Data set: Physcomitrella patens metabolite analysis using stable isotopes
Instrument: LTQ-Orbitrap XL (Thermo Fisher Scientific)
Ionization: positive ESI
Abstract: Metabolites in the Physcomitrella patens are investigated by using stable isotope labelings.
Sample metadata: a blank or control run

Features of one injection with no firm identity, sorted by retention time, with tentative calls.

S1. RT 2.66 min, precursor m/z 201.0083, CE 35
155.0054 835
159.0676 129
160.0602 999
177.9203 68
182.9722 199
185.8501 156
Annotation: Reads as inorganic or metal-containing ion. This scan alone may not settle the call. (p = 0.78)

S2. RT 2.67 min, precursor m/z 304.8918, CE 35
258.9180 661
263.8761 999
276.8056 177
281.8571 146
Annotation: Reads as inorganic or metal-containing ion. (p = 0.80)

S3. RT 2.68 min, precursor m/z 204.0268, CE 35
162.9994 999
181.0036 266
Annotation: Reads as inorganic or metal-containing ion. This scan alone may not settle the call. (p = 0.78)

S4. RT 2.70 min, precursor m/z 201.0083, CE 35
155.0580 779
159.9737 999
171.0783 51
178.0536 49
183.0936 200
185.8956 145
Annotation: Reads as inorganic or metal-containing ion. This scan alone may not settle the call. (p = 0.78)

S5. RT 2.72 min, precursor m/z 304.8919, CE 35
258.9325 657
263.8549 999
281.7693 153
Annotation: Reads as inorganic or metal-containing ion. This scan alone may not settle the call. (p = 0.78)

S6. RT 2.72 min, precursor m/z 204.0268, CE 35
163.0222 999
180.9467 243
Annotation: Reads as inorganic or metal-containing ion. This scan alone may not settle the call. (p = 0.78)

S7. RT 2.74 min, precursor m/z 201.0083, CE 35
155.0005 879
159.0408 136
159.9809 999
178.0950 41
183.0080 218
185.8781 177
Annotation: Reads as inorganic or metal-containing ion. This scan alone may not settle the call. (p = 0.78)

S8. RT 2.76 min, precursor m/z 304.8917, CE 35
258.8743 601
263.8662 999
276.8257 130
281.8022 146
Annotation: Reads as inorganic or metal-containing ion. (p = 0.65)

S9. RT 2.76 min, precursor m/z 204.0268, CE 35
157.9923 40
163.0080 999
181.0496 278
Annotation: Reads as inorganic or metal-containing ion. This scan alone may not settle the call. (p = 0.78)

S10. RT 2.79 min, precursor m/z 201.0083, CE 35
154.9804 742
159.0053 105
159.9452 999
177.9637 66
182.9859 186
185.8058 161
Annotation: Reads as inorganic or metal-containing ion. (p = 0.65)

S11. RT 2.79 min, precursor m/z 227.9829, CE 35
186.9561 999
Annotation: Reads as inorganic or metal-containing ion. (p = 0.65)

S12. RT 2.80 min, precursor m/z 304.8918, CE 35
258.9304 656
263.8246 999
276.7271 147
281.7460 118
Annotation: Reads as inorganic or metal-containing ion. (p = 0.80)

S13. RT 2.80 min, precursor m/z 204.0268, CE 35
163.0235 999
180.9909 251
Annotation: Reads as inorganic or metal-containing ion. This scan alone may not settle the call. (p = 0.78)

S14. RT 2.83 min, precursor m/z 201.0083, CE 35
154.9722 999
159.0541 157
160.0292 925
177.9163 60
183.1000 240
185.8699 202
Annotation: Reads as inorganic or metal-containing ion. This scan alone may not settle the call. (p = 0.78)

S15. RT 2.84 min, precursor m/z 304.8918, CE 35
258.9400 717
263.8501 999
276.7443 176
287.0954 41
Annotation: Reads as inorganic or metal-containing ion. (p = 0.65)

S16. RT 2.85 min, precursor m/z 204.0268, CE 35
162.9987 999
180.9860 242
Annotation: Reads as inorganic or metal-containing ion. This scan alone may not settle the call. (p = 0.78)

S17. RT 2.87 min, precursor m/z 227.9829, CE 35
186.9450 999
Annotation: Reads as inorganic or metal-containing ion. (p = 0.65)

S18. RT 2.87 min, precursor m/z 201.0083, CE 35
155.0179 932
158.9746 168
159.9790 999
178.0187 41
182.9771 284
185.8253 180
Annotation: Reads as inorganic or metal-containing ion. This scan alone may not settle the call. (p = 0.78)

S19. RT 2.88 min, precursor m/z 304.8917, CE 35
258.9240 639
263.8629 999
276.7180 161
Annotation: Reads as inorganic or metal-containing ion. (p = 0.65)

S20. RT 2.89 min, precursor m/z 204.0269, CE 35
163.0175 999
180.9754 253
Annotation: Reads as inorganic or metal-containing ion. This scan alone may not settle the call. (p = 0.78)

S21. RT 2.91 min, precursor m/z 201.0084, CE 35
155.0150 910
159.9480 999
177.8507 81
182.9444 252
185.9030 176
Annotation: Reads as inorganic or metal-containing ion. This scan alone may not settle the call. (p = 0.78)

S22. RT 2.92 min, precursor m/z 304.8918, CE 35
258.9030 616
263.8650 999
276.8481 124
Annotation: Reads as inorganic or metal-containing ion. (p = 0.65)
